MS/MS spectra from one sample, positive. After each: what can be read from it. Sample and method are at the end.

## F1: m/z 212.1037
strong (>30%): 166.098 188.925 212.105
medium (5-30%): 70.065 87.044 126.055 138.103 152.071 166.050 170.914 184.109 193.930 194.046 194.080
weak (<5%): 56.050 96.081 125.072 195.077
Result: Losses from the precursor: CO to 184.109, CH2O2 to 166.098, C2H2O3 to 138.103. Low-mass fragments fit 125.072 C6H9N2O+, 87.044 C4H7O2+, 70.065 C4H8N+. Possible markers: 70.065 (proline immonium). Formula: undetermined. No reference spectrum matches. Observed at 1.1 min.

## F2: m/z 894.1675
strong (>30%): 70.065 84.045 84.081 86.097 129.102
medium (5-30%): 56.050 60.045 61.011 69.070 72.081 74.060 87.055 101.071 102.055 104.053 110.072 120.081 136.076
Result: Low-mass fragments fit 120.081 C8H10N+, 102.055 C4H8NO2+, 101.071 C4H9N2O+, 87.055 C3H7N2O+, 86.097 C5H12N+, 84.081 C5H10N+, 84.045 C4H6NO+, 74.060 C3H8NO+, 72.081 C4H10N+, 70.065 C4H8N+, 69.070 C5H9+, 60.045 C2H6NO+, 56.050 C3H6N+. Possible markers: 120.081 (phenylalanine immonium), 86.097 (leucine or isoleucine immonium), 84.081 (lysine or pipecolate immonium). Formula: undetermined. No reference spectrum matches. Observed at 4.6 min.

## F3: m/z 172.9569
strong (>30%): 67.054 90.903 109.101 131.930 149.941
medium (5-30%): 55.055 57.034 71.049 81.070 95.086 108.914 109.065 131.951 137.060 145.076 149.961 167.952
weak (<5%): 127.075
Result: Likely iron adduct ion: FeC4H6N2Cl+. Observed at 2.4 min.

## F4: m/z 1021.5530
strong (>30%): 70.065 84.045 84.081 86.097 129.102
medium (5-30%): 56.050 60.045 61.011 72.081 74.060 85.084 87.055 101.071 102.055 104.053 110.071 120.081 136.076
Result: Low-mass fragments fit 120.081 C8H10N+, 102.055 C4H8NO2+, 101.071 C4H9N2O+, 87.055 C3H7N2O+, 86.097 C5H12N+, 84.081 C5H10N+, 84.045 C4H6NO+, 74.060 C3H8NO+, 72.081 C4H10N+, 70.065 C4H8N+, 60.045 C2H6NO+, 56.050 C3H6N+. Possible markers: 120.081 (phenylalanine immonium), 86.097 (leucine or isoleucine immonium), 84.081 (lysine or pipecolate immonium). Formula: undetermined. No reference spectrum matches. Observed at 4.7 min.

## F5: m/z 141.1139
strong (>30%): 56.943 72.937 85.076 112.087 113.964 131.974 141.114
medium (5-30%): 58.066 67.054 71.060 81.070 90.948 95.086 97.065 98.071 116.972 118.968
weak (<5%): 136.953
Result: Tentatively Methenamine, C1N2CN3CN1CN(C2)C3 (C6H12N4, [M+H]+). Much of the strong signal is not assigned to this ion. Observed at 1.9 min.

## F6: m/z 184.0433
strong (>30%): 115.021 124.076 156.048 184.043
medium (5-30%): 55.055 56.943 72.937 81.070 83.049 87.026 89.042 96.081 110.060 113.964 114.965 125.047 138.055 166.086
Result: Ion formula probably C8H10NO2S+. Observed at 1.7 min.
Peak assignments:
  55.055: C4H7+
  81.070: C6H9+
  83.049: C5H7O+
  87.026: C4H7S+ (loss of C4H3NO2)
  96.081: C6H10N+ (loss of C2O2S)
  110.060: C6H8NO+ (loss of C2H2OS)
  113.964: C3NO2S+ (loss of C5H10)
  115.021: C5H7OS+ (loss of C3H3NO)
  124.076: C7H10NO+ (loss of COS)
  125.047: C6H7NO2+•
  138.055: C7H8NO2+ (loss of CH2S)
  156.048: C7H10NOS+ (loss of CO)
  184.043: C8H10NO2S+ precursor

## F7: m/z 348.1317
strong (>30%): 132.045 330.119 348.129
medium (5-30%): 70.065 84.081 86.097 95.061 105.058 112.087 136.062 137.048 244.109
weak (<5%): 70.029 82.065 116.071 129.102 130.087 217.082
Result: Losses from the precursor: H2O to 330.119. Formula candidates: C15H18N5O5+ 0.69. The first would be C15H17N5O5 as [M+H]+. Assuming C15H18N5O5+: peaks explained: 330.119 C15H16N5O4+, 244.109 C13H14N3O2+, 217.082 C8H13N2O5+, 136.062 C5H6N5+, 132.045 C8H6NO+, 130.087 C6H12NO2+, 129.102 C6H13N2O+, 116.071 C5H10NO2+, 112.087 C5H10N3+, 95.061 C5H7N2+, 86.097 C5H12N+, 84.081 C5H10N+, 82.065 C5H8N+, 70.065 C4H8N+. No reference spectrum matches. Observed at 3.4 min.

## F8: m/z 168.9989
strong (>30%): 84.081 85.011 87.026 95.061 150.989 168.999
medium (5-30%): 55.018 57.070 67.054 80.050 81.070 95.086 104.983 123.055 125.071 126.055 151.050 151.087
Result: Losses from the precursor: H2O to 150.989, CH2O2 + H2O to 104.983. Formula: undetermined. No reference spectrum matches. Observed at 1.1 min.

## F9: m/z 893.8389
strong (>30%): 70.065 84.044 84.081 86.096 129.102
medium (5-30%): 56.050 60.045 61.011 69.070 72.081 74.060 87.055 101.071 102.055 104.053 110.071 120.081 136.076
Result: Low-mass fragments fit 120.081 C8H10N+, 102.055 C4H8NO2+, 101.071 C4H9N2O+, 87.055 C3H7N2O+, 86.096 C5H12N+, 84.081 C5H10N+, 84.044 C4H6NO+, 74.060 C3H8NO+, 72.081 C4H10N+, 70.065 C4H8N+, 69.070 C5H9+, 60.045 C2H6NO+, 56.050 C3H6N+. Possible markers: 120.081 (phenylalanine immonium), 86.096 (leucine or isoleucine immonium), 84.081 (lysine or pipecolate immonium). Formula: undetermined. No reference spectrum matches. Observed at 4.7 min.

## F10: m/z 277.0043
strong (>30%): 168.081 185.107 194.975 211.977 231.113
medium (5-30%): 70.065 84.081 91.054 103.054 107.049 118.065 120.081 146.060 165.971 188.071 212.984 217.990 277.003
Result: Low-mass fragments fit 70.065 C4H8N+. Formula: undetermined. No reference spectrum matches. Observed at 3.3 min.

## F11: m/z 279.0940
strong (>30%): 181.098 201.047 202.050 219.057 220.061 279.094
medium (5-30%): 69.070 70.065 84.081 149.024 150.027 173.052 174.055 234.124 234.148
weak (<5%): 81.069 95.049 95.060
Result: The ion is C18H16OP+. Much of the strong signal is not assigned to this ion. Observed at 3.7 min.

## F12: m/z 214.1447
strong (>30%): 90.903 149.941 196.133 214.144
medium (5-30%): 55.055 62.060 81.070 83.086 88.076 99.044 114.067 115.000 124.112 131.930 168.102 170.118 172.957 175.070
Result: Ion formula probably C11H20NO3+. Observed at 3.9 min.

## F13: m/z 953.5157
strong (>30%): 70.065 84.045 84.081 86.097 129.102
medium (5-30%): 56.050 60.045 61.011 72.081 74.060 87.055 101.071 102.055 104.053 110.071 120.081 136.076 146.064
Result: Low-mass fragments fit 120.081 C8H10N+, 102.055 C4H8NO2+, 101.071 C4H9N2O+, 87.055 C3H7N2O+, 86.097 C5H12N+, 84.081 C5H10N+, 84.045 C4H6NO+, 74.060 C3H8NO+, 72.081 C4H10N+, 70.065 C4H8N+, 60.045 C2H6NO+, 56.050 C3H6N+. Possible markers: 120.081 (phenylalanine immonium), 86.097 (leucine or isoleucine immonium), 84.081 (lysine or pipecolate immonium). Formula: undetermined. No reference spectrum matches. Observed at 4.6 min.

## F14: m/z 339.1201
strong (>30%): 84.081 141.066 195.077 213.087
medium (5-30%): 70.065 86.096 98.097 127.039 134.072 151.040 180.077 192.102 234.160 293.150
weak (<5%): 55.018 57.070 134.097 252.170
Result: Low-mass fragments fit 141.066 C6H9N2O2+, 98.097 C6H12N+, 86.096 C5H12N+, 84.081 C5H10N+, 70.065 C4H8N+. Possible markers: 84.081 (lysine or pipecolate immonium). Formula: undetermined. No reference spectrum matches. Observed at 3.8 min.

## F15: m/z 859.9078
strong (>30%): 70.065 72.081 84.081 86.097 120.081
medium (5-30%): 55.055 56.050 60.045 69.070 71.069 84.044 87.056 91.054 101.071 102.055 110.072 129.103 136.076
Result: Low-mass fragments fit 120.081 C8H10N+, 102.055 C4H8NO2+, 101.071 C4H9N2O+, 91.054 C7H7+, 87.056 C3H7N2O+, 86.097 C5H12N+, 84.081 C5H10N+, 84.044 C4H6NO+, 72.081 C4H10N+, 70.065 C4H8N+, 69.070 C5H9+, 60.045 C2H6NO+, 56.050 C3H6N+, 55.055 C4H7+. Possible markers: 120.081 (phenylalanine immonium), 86.097 (leucine or isoleucine immonium), 84.081 (lysine or pipecolate immonium). Formula: undetermined. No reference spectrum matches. Observed at 4.9 min.

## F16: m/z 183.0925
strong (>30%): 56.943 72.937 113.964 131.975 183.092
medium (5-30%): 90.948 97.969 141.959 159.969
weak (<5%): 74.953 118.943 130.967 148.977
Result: Reads as inorganic or metal-containing ion. Observed at 3.8 min.

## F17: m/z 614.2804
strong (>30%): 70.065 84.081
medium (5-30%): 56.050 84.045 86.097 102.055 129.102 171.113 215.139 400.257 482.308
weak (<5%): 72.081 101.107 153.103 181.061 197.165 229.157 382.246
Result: Low-mass fragments fit 102.055 C4H8NO2+, 86.097 C5H12N+, 84.081 C5H10N+, 84.045 C4H6NO+, 70.065 C4H8N+, 56.050 C3H6N+. Possible markers: 84.081 (lysine or pipecolate immonium), 84.045 (glutamate or glutamine fragment), 70.065 (proline immonium). Formula: undetermined. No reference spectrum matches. Observed at 3.4 min.

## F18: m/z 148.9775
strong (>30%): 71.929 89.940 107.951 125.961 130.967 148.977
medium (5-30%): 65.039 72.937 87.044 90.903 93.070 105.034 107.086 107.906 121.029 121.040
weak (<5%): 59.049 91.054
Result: Reads as inorganic or metal-containing ion. Observed at 2.3 min.

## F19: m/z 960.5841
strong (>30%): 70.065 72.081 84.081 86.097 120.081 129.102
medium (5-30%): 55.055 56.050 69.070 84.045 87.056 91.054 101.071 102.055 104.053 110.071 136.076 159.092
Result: Low-mass fragments fit 159.092 C10H11N2+, 120.081 C8H10N+, 102.055 C4H8NO2+, 101.071 C4H9N2O+, 91.054 C7H7+, 87.056 C3H7N2O+, 86.097 C5H12N+, 84.081 C5H10N+, 84.045 C4H6NO+, 72.081 C4H10N+, 70.065 C4H8N+, 69.070 C5H9+, 56.050 C3H6N+, 55.055 C4H7+. Possible markers: 120.081 (phenylalanine immonium), 86.097 (leucine or isoleucine immonium), 84.081 (lysine or pipecolate immonium). Formula: undetermined. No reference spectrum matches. Observed at 4.9 min.

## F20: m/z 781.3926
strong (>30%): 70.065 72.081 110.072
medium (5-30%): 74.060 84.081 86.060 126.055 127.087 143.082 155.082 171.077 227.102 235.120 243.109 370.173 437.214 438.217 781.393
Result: Low-mass fragments fit 171.077 C7H11N2O3+, 143.082 C6H11N2O2+, 86.060 C4H8NO+, 84.081 C5H10N+, 74.060 C3H8NO+, 72.081 C4H10N+, 70.065 C4H8N+. Possible markers: 70.065 (proline immonium). Formula: undetermined. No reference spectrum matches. Observed at 3.4 min.

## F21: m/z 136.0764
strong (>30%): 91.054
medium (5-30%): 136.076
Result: The ion is C8H10NO+. Likely class: Benzene and substituted derivatives. A better scan would help confirm this. Observed at 3.8 min.
Peak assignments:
  91.054: C7H7+ (loss of CH3NO)
  136.076: C8H10NO+ precursor

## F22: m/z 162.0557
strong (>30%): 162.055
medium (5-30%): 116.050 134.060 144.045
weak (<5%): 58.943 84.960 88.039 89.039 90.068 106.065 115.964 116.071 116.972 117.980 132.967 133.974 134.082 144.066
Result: C9H8NO2+; most likely C9H7NO2 as [M+H]+. No structure assigned. A better scan would help confirm this. Observed at 3.4 min.
Structure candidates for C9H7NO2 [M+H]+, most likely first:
  2,8-Quinolinediol, O=c1ccc2cccc(O)c2[nH]1, p=0.20
  2-iminochromen-6-ol, N=c1ccc2cc(O)ccc2o1, p=0.09
  5-hydroxy-2H-quinolin-3-one, O=C1C=c2c(O)cccc2=NC1, p=0.09
  not listed, p=0.62
Peak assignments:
  89.039: C7H5+ (loss of C2H3NO2)
  106.065: C7H8N+ (loss of C2O2)
  116.050: C8H6N+ (loss of CH2O2)
  134.060: C8H8NO+ (loss of CO)
  144.045: C9H6NO+ (loss of H2O)
  162.055: C9H8NO2+ precursor

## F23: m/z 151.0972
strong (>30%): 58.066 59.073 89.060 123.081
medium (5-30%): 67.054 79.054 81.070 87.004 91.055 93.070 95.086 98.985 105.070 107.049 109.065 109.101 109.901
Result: Tentatively Triethylene glycol, OCCOCCOCCO (C6H14O4, [M+H]+). Observed at 3.8 min.

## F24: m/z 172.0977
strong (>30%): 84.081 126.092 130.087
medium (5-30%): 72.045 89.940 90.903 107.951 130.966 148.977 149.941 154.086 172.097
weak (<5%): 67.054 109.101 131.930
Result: C8H14NO3+; most likely C8H13NO3 as [M+H]+. No structure assigned. Observed at 3.6 min.
Peak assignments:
  72.045: C3H6NO+
  84.081: C5H10N+ (loss of C3H4O3)
  126.092: C7H12NO+ (loss of CH2O2)
  130.087: C6H12NO2+ (loss of C2H2O)
  154.086: C8H12NO2+ (loss of H2O)
  172.097: C8H14NO3+ precursor

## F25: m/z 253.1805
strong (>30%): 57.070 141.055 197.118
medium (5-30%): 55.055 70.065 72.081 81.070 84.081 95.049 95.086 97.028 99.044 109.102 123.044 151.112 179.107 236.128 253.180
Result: Losses from the precursor: C4H8 to 197.118. Low-mass fragments fit 109.102 C8H13+, 95.086 C7H11+, 81.070 C6H9+, 72.081 C4H10N+, 57.070 C4H9+, 55.055 C4H7+. Formula: undetermined. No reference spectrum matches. Observed at 1.4 min.

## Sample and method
Organism or sample type: Mus musculus
Mass spectrometer: Q Exactive
Study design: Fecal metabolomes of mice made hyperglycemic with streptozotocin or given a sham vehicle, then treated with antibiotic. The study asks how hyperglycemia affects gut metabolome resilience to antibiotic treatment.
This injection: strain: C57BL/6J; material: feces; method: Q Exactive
Data set: Hyperglycemic Gut Antibiotic Resilience
MassIVE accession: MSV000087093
